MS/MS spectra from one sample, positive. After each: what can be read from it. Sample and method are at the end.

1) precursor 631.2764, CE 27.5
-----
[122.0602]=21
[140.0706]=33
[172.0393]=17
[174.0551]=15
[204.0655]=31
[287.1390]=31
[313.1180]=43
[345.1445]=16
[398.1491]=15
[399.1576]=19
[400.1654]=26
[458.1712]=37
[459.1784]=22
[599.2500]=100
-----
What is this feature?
[M+H]+ of C34H38N4O8; a weak lead is C=CC1=C(C)C(=Cc2[nH]c(C3c4[nH]c(CC5NC(=O)C(C)=C5CCO)c(C)c4C(=O)C3C(=O)OC)c(CCC(=O)O)c2C)NC1=O or something close to it. Class: Tetrapyrroles and derivatives.
Chance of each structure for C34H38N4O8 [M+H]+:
  C=CC1=C(C)C(=Cc2[nH]c(C3c4[nH]c(CC5NC(=O)C(C)=C5CCO)c(C)c4C(=O)C3C(=O)OC)c(CCC(=O)O)c2C)NC1=O, p=38%
  C=CC1=C(C)C(c2[nH]c(C3c4[nH]c(Cc5[nH]c(C=O)c(C)c5CCO)c(C)c4C(=O)C3C(=O)OC)c(CCC(=O)O)c2C)NC1=O, p=6%
  not listed, p=56%
Fragment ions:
  599.2500: C33H35N4O7+ (loss of CH4O)
  459.1784: C26H25N3O5+•
  458.1712: C26H24N3O5+
  400.1654: C24H22N3O3+
  399.1576: C24H21N3O3+•
  398.1491: C24H20N3O3+
  345.1445: C18H21N2O5+
  313.1180: C17H17N2O4+
  287.1390: C16H19N2O3+
  204.0655: C11H10NO3+
  174.0551: C10H8NO2+
  172.0393: C10H6NO2+
  140.0706: C7H10NO2+
  122.0602: C7H8NO+

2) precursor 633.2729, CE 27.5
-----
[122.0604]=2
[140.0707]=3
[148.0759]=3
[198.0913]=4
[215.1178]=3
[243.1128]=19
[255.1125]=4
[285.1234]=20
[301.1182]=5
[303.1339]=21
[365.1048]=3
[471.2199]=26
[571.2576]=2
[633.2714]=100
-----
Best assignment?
Mass differences fit C6H10O5 to 471.2199. By mass alone: 140.0707 C7H10NO2+, 122.0604 C7H8NO+.

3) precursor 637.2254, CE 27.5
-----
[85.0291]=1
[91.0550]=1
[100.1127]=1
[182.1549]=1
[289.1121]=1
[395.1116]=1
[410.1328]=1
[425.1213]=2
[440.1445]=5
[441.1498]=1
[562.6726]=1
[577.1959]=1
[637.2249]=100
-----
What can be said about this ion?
[M+Na]+ of C32H38O12; a weak lead is COc1ccc(C(O)C(CO)Oc2c(OC)cc(C3OCC4C(c5cc(OC)c(O)c(OC)c5)OCC34)cc2OC)cc1O or something close to it. Class: Furanoid lignans.
Chance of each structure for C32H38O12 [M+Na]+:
  buddlenol C, COc1cc(C(O)C(CO)Oc2c(OC)cc(C3OCC4C(c5cc(OC)c(O)c(OC)c5)OCC34)cc2OC)ccc1O, p=30%
  COc1cc(C(O)C(OC)Oc2c(OC)cc(C3OCC4C(c5cc(OC)c(O)c(OC)c5)OCC34)cc2OC)ccc1O, p=11%
  COc1cc(C2OCC3C(c4cc(OC)c(OC(CO)C(O)c5cccc(O)c5OC)c(OC)c4)OCC23)cc(OC)c1O, p=7%
  COc1ccc(C(O)C(CO)Oc2c(OC)cc(C3OCC4C(c5cc(OC)c(O)c(OC)c5)OCC34)cc2OC)cc1O, p=7%
  COc1cc(C(O)C(CO)Oc2c(OC)cc(C3OC(c4cc(OC)c(O)c(OC)c4)C4COCC34)cc2OC)ccc1O, p=3%
  not listed, p=42%
Fragment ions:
  637.2249: precursor
  440.1445: C22H25NaO8+•
  425.1213: C21H22NaO8+
  410.1328: C21H23NaO7+•
  91.0550: C7H7+
  85.0291: C4H5O2+

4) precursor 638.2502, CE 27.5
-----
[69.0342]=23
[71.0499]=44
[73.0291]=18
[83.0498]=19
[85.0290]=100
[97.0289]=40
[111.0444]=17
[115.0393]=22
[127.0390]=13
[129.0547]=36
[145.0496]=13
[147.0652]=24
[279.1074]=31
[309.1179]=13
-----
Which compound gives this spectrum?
[M+NH4]+ of C23H40O19; a weak lead is CC1OC(OCC2OC(O)C(OC3OC(CO)C(O)C(O)C3O)C(O)C2OC2OCC(O)C(O)C2O)C(O)C(O)C1O or something close to it.
Fragment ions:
  309.1179: C12H21O9+
  279.1074: C11H19O8+
  147.0652: C6H11O4+
  145.0496: C6H9O4+
  129.0547: C6H9O3+
  127.0390: C6H7O3+
  115.0393: C5H7O3+
  111.0444: C6H7O2+
  97.0289: C5H5O2+
  85.0290: C4H5O2+
  83.0498: C5H7O+
  73.0291: C3H5O2+
  71.0499: C4H7O+
  69.0342: C4H5O+

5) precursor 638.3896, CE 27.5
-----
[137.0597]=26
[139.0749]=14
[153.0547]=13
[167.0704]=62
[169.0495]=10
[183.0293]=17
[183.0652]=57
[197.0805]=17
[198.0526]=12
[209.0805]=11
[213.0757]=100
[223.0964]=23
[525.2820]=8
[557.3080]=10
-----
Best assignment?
Candidate ion formulas, none certain: C34H56NO10+ 0.75. Under C34H56NO10+: peaks explained: 223.0964 C12H15O4+, 213.0757 C10H13O5+, 209.0805 C11H13O4+, 197.0805 C10H13O4+, 183.0652 C9H11O4+, 183.0293 C8H7O5+, 169.0495 C8H9O4+, 167.0704 C9H11O3+, 153.0547 C8H9O3+, 139.0749 C8H11O2+, 137.0597 C8H9O2+.

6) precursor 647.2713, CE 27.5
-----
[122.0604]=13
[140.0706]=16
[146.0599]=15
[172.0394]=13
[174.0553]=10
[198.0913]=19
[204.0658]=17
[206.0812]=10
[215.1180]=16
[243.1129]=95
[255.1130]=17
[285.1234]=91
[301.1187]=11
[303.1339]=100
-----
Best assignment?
Best ion formula, uncertain: C34H39N4O9+.
Fragment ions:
  303.1339: C16H19N2O4+
  301.1187: C16H17N2O4+
  285.1234: C16H17N2O3+
  255.1130: C15H15N2O2+
  243.1129: C14H15N2O2+
  215.1180: C13H15N2O+
  206.0812: C11H12NO3+
  204.0658: C11H10NO3+
  198.0913: C13H12NO+
  174.0553: C10H8NO2+
  172.0394: C10H6NO2+
  146.0599: C9H8NO+
  140.0706: C7H10NO2+
  122.0604: C7H8NO+

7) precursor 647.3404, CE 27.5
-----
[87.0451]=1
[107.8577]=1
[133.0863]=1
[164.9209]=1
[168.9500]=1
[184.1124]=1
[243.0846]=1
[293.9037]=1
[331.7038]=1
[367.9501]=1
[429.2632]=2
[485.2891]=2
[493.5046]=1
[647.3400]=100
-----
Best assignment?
Best ion formula, uncertain: C33H52NaO11+.
Fragment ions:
  647.3400: precursor
  429.2632: C26H37O5+
  243.0846: C9H16NaO6+
  133.0863: C6H13O3+
  87.0451: C4H7O2+

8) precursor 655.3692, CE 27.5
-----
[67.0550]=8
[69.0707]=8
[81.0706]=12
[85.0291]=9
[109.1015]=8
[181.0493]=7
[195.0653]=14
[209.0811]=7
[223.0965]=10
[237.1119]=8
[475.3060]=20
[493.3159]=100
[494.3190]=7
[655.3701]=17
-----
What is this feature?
Best ion formula, uncertain: C34H55O12+.
Fragment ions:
  655.3701: precursor
  493.3159: C28H45O7+
  475.3060: C28H43O6+
  237.1119: C13H17O4+
  223.0965: C12H15O4+
  209.0811: C11H13O4+
  195.0653: C10H11O4+
  181.0493: C9H9O4+
  109.1015: C8H13+
  85.0291: C4H5O2+
  81.0706: C6H9+
  69.0707: C5H9+
  67.0550: C5H7+

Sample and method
Species named by the depositors: Ardisia japonica
Instrument: Q Exactive
Title: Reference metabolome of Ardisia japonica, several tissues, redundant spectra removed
